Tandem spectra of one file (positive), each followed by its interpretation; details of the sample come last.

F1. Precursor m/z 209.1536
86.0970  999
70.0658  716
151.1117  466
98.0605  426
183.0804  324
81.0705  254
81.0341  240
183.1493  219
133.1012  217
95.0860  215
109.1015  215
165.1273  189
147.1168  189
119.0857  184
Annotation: Fragments with one fitting formula: 151.1117 C10H15O+, 147.1168 C11H15+, 133.1012 C10H13+, 119.0857 C9H11+, 109.1015 C8H13+, 95.0860 C7H11+, 86.0970 C5H12N+, 81.0705 C6H9+, 81.0341 C5H5O+. Often a marker: 86.0970 (leucine or isoleucine immonium); isomers are possible. Observed at 593 s.

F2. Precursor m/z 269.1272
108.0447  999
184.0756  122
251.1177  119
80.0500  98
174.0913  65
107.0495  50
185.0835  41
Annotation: Ion formula probably C16H17N2O2+. A better scan would help confirm this. Estimated probability 0.57. Observed at 593 s.
Peaks:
- 80.0500 C5H6N+
- 107.0495 C7H7O+
- 108.0447 C6H6NO+
- 174.0913 C11H12NO+
- 184.0756 C12H10NO+
- 251.1177 C16H15N2O+

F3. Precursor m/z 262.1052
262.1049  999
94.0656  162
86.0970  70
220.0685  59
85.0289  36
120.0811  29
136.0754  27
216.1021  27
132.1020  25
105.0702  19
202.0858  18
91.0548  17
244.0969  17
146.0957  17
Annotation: Fragments with one fitting formula: 132.1020 C6H14NO2+, 120.0811 C8H10N+, 105.0702 C8H9+, 94.0656 C6H8N+, 91.0548 C7H7+, 86.0970 C5H12N+, 85.0289 C4H5O2+. Often a marker: 120.0811 (phenylalanine immonium); isomers are possible. Observed at 594 s.

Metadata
Species named by the depositors: Streptomyces
Instrument: Q Exactive
Study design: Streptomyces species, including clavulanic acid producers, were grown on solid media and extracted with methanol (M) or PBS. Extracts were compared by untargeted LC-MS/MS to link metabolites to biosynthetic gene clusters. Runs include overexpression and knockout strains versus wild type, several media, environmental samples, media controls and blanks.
Extract: methanol
Data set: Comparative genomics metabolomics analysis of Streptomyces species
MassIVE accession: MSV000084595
